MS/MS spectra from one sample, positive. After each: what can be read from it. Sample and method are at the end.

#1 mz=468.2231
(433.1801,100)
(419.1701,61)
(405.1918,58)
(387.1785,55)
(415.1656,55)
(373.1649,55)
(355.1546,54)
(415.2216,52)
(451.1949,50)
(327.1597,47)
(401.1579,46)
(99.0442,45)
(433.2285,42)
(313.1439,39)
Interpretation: Ion formula C23H34NO9+; adduct and structure open. Retention time: 7.2 min.
Peak formulas, by exact mass: 99.0442: C5H7O2+; 327.1597: C20H23O4+; 355.1546: C21H23O5+; 373.1649: C21H25O6+ (loss of C2H9NO3); 405.1918: C22H29O7+ (loss of CH5NO2); 415.2216: C20H33NO8+•; 419.1701: C22H27O8+ (loss of CH7NO)

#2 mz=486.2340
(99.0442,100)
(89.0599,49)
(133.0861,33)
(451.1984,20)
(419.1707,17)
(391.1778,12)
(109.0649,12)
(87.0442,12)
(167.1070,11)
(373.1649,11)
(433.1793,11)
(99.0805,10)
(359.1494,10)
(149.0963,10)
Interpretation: Likely formula C23H32O10 ([M+NH4]+, ion C23H36NO10+). Retention time: 7.3 min.
Peak formulas, by exact mass: 87.0442: C4H7O2+; 89.0599: C4H9O2+; 99.0442: C5H7O2+; 99.0805: C6H11O+; 109.0649: C7H9O+; 133.0861: C6H13O3+; 149.0963: C10H13O+; 167.1070: C10H15O2+; 359.1494: C20H23O6+; 373.1649: C21H25O6+; 419.1707: C22H27O8+ (loss of CH9NO2); 451.1984: C23H31O9+ (loss of H2O + NH3)

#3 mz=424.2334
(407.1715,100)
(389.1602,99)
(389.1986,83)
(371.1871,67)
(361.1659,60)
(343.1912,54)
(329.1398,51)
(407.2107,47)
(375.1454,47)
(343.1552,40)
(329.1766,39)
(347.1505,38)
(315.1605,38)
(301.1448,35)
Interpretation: Likely formula C22H30O7 ([M+NH4]+, ion C22H34NO7+). Retention time: 7.3 min.

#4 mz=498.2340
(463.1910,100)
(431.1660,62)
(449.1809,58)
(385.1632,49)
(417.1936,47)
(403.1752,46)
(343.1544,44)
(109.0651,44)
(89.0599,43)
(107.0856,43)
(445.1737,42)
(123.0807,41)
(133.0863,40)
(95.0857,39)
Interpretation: Likely formula C24H32O10 ([M+NH4]+, ion C24H36NO10+). Retention time: 7.3 min.
Peak formulas, by exact mass: 89.0599: C4H9O2+; 95.0857: C7H11+; 107.0856: C8H11+; 109.0651: C7H9O+; 123.0807: C8H11O+; 133.0863: C6H13O3+; 403.1752: C22H27O7+ (loss of C2H9NO3); 449.1809: C23H29O9+ (loss of CH7NO)

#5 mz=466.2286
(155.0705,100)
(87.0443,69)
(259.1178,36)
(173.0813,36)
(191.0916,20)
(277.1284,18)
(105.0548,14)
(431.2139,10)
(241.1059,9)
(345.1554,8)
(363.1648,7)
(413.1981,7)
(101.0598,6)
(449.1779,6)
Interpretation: Likely CC(O)CC(=O)OC(C)CC(=O)OC(C)CC(=O)OC(C)CC(=O)OC(C)CC(=O)O (C20H32O11, [M+NH4]+). Retention time: 7.3 min.
Chance of each structure for C20H32O11 [M+NH4]+: CC(O)CC(=O)OC(C)CC(=O)OC(C)CC(=O)OC(C)CC(=O)OC(C)CC(=O)O (0.71); other (0.29)
Peak formulas, by exact mass: 87.0443: C4H7O2+; 101.0598: C5H9O2+; 105.0548: C4H9O3+; 155.0705: C8H11O3+; 173.0813: C8H13O4+; 191.0916: C8H15O5+; 259.1178: C12H19O6+; 277.1284: C12H21O7+; 345.1554: C16H25O8+; 363.1648: C16H27O9+

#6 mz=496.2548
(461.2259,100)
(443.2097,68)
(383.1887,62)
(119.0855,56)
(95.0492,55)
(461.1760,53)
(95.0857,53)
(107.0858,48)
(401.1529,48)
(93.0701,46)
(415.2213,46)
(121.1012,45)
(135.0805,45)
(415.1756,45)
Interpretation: Ion formula C25H38NO9+; adduct and structure open. Retention time: 7.4 min.
Peak formulas, by exact mass: 93.0701: C7H9+; 95.0492: C6H7O+; 95.0857: C7H11+; 107.0858: C8H11+; 119.0855: C9H11+; 121.1012: C9H13+; 135.0805: C9H11O+; 415.1756: C23H27O7+ (loss of C2H11NO2); 415.2213: C20H33NO8+•

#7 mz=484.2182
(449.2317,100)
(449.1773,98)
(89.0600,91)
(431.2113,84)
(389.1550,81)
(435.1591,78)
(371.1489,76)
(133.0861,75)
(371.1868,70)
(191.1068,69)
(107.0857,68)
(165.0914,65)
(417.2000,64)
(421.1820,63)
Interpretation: Best ion formula, uncertain: C23H34NO10+. Retention time: 7.4 min.
Peak formulas, by exact mass: 89.0600: C4H9O2+; 107.0857: C8H11+; 133.0861: C6H13O3+; 165.0914: C10H13O2+; 191.1068: C12H15O2+; 371.1489: C21H23O6+; 371.1868: C22H27O5+; 417.2000: C19H31NO9+•

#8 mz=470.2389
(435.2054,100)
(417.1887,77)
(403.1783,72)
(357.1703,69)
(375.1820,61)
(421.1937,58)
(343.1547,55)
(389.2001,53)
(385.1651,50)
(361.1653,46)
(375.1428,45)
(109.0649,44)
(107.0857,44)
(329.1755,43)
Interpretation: Ion formula C23H36NO9+; adduct and structure open. Retention time: 7.5 min.
Peak formulas, by exact mass: 107.0857: C8H11+; 109.0649: C7H9O+; 329.1755: C20H25O4+; 343.1547: C20H23O5+; 357.1703: C21H25O5+; 361.1653: C20H25O6+; 385.1651: C22H25O6+ (loss of CH11NO3)

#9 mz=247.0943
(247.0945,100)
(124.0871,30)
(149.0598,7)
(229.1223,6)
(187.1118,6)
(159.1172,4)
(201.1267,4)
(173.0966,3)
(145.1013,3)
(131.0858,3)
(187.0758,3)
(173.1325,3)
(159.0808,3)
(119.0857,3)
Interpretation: Likely formula C12H16O4 ([M+Na]+, ion C12H16NaO4+). Retention time: 7.6 min.

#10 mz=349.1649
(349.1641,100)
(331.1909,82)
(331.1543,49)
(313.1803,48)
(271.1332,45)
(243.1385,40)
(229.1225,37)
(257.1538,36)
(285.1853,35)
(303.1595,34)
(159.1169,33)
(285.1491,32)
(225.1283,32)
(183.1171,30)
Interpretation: Likely formula C19H24O6 ([M+H]+, ion C19H25O6+). Retention time: 7.6 min.
Peak formulas, by exact mass: 159.1169: C12H15+; 183.1171: C14H15+; 225.1283: C16H17O+; 229.1225: C15H17O2+; 243.1385: C16H19O2+; 257.1538: C17H21O2+ (loss of C2H4O4); 271.1332: C17H19O3+ (loss of C2H6O3); 285.1491: C18H21O3+ (loss of CH2O2 + H2O); 303.1595: C18H23O4+ (loss of CH2O2); 331.1543: C19H23O5+ (loss of H2O); 349.1641: precursor

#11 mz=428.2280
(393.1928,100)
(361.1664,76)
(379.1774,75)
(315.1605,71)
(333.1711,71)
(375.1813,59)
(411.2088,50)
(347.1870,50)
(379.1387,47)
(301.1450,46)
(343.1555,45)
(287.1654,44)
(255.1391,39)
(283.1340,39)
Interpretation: Likely formula C21H30O8 ([M+NH4]+, ion C21H34NO8+). Retention time: 7.6 min.
Peak formulas, by exact mass: 283.1340: C18H19O3+; 287.1654: C18H23O3+; 315.1605: C19H23O4+; 333.1711: C19H25O5+ (loss of C2H9NO3); 343.1555: C20H23O5+ (loss of CH11NO3); 375.1813: C21H27O6+ (loss of 2 H2O + NH3)

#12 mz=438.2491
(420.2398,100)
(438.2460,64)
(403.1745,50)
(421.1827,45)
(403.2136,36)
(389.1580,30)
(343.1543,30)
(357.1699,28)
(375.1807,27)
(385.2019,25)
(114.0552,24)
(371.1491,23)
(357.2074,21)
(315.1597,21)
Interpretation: Precursor loses H2O to 420.2398. Small ions: 114.0552 C5H8NO2+. Retention time: 7.7 min.

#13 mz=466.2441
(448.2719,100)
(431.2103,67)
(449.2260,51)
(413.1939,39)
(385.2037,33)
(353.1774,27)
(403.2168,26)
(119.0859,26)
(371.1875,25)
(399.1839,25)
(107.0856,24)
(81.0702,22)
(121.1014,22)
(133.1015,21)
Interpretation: Likely formula C24H32O8 ([M+NH4]+, ion C24H36NO8+). Retention time: 7.7 min.

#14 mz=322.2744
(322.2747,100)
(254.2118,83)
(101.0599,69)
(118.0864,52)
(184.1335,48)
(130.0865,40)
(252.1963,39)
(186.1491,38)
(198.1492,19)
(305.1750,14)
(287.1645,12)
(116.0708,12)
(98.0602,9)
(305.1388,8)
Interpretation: Likely formula C20H35NO2 ([M+H]+, ion C20H36NO2+). Retention time: 7.7 min.
Peak formulas, by exact mass: 98.0602: C5H8NO+; 101.0599: C5H9O2+; 116.0708: C5H10NO2+; 118.0864: C5H12NO2+; 130.0865: C6H12NO2+; 184.1335: C10H18NO2+; 186.1491: C10H20NO2+; 198.1492: C11H20NO2+; 252.1963: C15H26NO2+ (loss of C5H10); 254.2118: C15H28NO2+ (loss of C5H8); 322.2747: precursor

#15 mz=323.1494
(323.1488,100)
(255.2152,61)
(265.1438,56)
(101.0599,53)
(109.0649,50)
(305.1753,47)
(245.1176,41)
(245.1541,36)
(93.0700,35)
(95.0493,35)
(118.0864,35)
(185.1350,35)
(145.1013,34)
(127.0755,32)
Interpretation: Likely formula C17H22O6 ([M+H]+, ion C17H23O6+). Retention time: 7.7 min.
Peak formulas, by exact mass: 93.0700: C7H9+; 95.0493: C6H7O+; 101.0599: C5H9O2+; 109.0649: C7H9O+; 127.0755: C7H11O2+; 145.1013: C11H13+; 245.1176: C15H17O3+ (loss of C2H6O3); 245.1541: C16H21O2+ (loss of CH2O4); 265.1438: C15H21O4+ (loss of C2H2O2); 323.1488: precursor

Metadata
Source given for the study: environmental samples
Mass spectrometer: Q Exactive
Study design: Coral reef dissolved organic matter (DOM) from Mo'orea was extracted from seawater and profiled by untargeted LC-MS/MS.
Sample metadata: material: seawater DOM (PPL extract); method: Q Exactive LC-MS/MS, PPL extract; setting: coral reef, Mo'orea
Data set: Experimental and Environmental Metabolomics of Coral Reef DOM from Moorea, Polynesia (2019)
